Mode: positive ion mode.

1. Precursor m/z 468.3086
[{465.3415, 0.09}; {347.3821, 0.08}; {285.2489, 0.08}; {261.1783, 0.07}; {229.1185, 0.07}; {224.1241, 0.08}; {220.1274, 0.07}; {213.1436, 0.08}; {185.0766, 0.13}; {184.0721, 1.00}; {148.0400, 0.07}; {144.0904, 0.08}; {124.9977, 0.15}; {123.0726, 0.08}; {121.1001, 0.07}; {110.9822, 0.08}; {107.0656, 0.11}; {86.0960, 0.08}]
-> Best ion formula, uncertain: C22H47NO7P+. Class: Glycerophospholipids. Confidence 0.89. Elutes at 5.7 min.

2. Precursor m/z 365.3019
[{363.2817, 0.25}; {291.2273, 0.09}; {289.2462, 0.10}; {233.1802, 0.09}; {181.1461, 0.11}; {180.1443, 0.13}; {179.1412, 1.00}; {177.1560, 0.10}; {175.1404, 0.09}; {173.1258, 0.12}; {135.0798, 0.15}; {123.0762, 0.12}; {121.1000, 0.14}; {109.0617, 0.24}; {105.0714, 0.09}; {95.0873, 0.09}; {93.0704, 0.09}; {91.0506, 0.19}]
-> By mass alone: 93.0704 C7H9+. No confident formula. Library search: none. Elutes at 8.8 min.

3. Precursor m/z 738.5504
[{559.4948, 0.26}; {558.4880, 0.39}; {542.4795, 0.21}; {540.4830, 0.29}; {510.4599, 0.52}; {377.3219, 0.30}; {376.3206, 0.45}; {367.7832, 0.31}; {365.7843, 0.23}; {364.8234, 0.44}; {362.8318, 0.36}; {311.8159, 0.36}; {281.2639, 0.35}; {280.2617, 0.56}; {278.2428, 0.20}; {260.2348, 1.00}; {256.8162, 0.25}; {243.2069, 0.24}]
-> Mass differences fit C6H12O6 to 558.4880. Main product ions: 558.4880 C36H64NO3+, 377.3219 C28H41+, 376.3206 C24H42NO2+. Best ion formula, uncertain: C42H76NO9+. Elutes at 9.5 min.

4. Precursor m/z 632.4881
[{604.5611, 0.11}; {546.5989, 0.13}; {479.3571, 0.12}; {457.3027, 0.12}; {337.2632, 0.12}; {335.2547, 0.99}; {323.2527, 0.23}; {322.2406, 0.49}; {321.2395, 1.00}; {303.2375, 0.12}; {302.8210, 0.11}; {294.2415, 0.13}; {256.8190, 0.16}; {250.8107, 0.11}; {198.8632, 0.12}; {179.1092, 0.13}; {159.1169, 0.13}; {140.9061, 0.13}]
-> By mass alone: 159.1169 C12H15+. No confident formula. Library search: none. Elutes at 9.8 min.

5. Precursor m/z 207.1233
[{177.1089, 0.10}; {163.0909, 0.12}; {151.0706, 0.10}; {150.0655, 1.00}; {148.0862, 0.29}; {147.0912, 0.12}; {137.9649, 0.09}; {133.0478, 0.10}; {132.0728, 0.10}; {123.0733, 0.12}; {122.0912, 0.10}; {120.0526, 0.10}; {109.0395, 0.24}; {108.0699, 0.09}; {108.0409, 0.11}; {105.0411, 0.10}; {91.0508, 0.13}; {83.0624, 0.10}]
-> Best ion formula, uncertain: C10H15N4O+. The call may need more than this one scan. Confidence 0.73. Elutes at 10.2 min.

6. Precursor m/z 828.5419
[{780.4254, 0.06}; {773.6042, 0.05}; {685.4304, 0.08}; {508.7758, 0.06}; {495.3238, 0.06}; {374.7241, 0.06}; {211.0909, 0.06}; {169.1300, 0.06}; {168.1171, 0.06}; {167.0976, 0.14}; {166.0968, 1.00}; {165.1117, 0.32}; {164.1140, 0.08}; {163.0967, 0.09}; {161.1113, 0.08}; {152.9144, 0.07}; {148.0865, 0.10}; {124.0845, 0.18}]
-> By mass alone: 166.0968 C8H12N3O+, 148.0865 C8H10N3+. No confident formula. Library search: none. Elutes at 11.1 min.

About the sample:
Source given for the study: Porites
Mass spectrometer: maXis
Method: maXis QTOF
Study: Coral Interface Metabolomics
Tags: Coral
